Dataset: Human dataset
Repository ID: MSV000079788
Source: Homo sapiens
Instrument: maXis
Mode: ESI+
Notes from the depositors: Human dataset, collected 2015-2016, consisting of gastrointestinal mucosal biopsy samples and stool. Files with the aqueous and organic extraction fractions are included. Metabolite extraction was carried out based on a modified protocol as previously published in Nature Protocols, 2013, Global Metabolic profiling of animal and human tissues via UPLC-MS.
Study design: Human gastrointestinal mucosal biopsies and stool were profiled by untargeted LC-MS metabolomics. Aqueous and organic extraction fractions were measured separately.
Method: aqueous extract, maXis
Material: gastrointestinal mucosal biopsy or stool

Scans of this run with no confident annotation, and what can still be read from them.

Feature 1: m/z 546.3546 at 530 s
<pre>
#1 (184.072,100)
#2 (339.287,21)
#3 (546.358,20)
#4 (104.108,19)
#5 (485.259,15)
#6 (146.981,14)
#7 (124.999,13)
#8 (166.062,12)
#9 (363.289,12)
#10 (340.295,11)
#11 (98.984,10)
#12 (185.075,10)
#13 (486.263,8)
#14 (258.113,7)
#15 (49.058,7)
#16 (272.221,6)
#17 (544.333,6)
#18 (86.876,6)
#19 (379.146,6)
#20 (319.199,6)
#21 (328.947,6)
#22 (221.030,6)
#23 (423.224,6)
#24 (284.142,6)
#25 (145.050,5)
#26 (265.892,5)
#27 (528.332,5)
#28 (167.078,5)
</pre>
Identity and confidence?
C28H53NO7P+; most likely C28H52NO7P as [M+H]+. No structure assigned. Likely class: Glycerophospholipids.
Fragment ions: 546.358: C28H53NO7P+ (precursor) | 363.289: C23H39O3+ | 339.287: C21H39O3+ | 272.221: C15H30NO3+ | 258.113: C15H16NO3+ | 184.072: C5H15NO4P+ | 166.062: C5H13NO3P+ | 145.050: C6H9O4+ | 124.999: C2H6O4P+ | 104.108: C5H14NO+ | 98.984: H4O4P+

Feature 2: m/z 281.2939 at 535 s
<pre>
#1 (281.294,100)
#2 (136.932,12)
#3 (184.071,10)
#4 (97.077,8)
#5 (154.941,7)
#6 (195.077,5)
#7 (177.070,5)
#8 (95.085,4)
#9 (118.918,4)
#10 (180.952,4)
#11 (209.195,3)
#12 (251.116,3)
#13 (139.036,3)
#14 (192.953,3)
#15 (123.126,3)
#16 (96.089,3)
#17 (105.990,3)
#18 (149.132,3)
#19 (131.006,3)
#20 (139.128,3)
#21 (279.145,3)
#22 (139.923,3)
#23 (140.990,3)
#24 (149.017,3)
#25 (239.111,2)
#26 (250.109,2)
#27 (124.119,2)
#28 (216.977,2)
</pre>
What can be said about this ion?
Low-mass fragments fit 97.077 C5H9N2+.

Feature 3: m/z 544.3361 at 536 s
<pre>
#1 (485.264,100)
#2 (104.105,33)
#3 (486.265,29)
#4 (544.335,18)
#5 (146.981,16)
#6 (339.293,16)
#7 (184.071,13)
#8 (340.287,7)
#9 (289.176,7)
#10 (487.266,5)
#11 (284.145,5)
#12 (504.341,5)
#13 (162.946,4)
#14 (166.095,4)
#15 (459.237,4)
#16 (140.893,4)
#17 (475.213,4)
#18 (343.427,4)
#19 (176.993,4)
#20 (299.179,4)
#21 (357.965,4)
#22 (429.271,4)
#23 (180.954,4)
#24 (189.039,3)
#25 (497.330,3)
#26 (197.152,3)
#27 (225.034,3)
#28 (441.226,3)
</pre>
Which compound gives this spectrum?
C26H52NNaO7P+; most likely C26H52NO7P as [M+Na]+. No structure assigned. Likely class: Glycerophospholipids.
Fragment ions: 544.335: C26H52NNaO7P+ (precursor) | 485.264: C23H43NaO7P+ (loss of C3H9N) | 146.981: C2H5NaO4P+

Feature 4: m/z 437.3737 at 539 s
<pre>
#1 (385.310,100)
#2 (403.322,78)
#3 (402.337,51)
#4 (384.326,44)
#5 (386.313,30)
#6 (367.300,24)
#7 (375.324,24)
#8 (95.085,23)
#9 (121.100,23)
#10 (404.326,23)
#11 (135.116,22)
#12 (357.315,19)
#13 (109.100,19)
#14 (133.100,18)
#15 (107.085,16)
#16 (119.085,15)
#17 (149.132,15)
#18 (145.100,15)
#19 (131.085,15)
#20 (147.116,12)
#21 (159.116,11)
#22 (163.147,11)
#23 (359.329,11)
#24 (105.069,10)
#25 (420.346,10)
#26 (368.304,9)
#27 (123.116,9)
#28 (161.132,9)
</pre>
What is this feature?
Tentative formulas, best first: C26H49N2O3+, score 0.74. Top candidate: [M+H]+ of C26H48N2O3. Assuming C26H49N2O3+: peaks explained: 420.346 C26H46NO3+, 402.337 C26H44NO2+, 384.326 C26H42NO+, 375.324 C25H43O2+, 357.315 C25H41O+, 163.147 C12H19+, 161.132 C12H17+, 159.116 C12H15+, 149.132 C11H17+, 147.116 C11H15+, 145.100 C11H13+, 135.116 C10H15+, 133.100 C10H13+, 131.085 C10H11+, 123.116 C9H15+, 121.100 C9H13+, 119.085 C9H11+, 109.100 C8H13+, 107.085 C8H11+, 105.069 C8H9+, 95.085 C7H11+. Neutral losses: NH3 to 420.346, H2O + NH3 to 402.337, C6H6 to 359.329.

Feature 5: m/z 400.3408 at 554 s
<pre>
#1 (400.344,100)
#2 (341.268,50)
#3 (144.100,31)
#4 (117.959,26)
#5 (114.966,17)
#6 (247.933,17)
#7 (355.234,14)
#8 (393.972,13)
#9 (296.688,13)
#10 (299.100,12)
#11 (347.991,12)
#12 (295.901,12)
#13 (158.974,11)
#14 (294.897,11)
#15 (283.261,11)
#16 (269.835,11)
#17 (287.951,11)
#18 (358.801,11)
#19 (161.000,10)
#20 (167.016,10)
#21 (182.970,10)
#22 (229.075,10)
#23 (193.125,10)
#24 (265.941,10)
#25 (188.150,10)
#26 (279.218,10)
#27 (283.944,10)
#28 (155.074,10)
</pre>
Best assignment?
Ion formula C23H46NO4+; adduct and structure open. Some main peaks are unassigned, so the spectrum may be mixed.

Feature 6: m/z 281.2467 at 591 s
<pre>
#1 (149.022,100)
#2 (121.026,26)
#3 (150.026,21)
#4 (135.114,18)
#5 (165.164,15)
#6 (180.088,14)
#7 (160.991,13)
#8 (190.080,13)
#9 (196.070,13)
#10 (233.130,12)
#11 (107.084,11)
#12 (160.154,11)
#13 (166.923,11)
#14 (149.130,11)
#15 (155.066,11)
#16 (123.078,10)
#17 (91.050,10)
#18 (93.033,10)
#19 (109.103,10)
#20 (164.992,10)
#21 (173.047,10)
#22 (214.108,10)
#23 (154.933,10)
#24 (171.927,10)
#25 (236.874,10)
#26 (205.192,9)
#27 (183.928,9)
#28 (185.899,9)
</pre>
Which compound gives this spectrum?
Best ion formula, uncertain: C18H33O2+. Some main peaks are unassigned, so the spectrum may be mixed.

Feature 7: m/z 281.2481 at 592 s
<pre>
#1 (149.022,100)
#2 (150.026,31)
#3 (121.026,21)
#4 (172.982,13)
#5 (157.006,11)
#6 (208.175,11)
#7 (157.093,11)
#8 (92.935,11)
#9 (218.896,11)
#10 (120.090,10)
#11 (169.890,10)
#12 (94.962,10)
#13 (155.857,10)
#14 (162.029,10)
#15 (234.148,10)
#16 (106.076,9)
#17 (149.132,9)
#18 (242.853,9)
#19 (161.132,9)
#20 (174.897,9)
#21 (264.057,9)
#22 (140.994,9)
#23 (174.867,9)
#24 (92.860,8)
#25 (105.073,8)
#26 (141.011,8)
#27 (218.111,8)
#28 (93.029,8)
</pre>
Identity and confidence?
Best ion formula, uncertain: C18H33O2+. This scan alone may not settle the call. Some main peaks are unassigned, so the spectrum may be mixed.

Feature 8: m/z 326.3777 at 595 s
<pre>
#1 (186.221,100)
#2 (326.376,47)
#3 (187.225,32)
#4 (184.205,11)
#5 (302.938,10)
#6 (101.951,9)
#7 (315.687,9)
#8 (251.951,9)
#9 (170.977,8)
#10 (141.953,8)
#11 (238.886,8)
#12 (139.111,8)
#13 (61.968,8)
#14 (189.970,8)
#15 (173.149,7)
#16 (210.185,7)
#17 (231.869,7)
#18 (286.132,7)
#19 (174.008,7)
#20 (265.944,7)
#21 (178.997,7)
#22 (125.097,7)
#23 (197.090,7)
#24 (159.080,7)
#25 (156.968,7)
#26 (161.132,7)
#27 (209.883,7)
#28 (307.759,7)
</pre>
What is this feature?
[M]+ of C22H48N; a weak lead is Didecyl-dimethylammonium, CCCCCCCCCC[N+](C)(C)CCCCCCCCCC or something close to it. Likely class: Organonitrogen compounds.
Structure candidates for C22H48N [M]+, most likely first: 58% Didecyl-dimethylammonium, CCCCCCCCCC[N+](C)(C)CCCCCCCCCC | 42% not listed
Fragment ions: 326.376: C22H48N+ (precursor) | 186.221: C12H28N+ | 184.205: C12H26N+
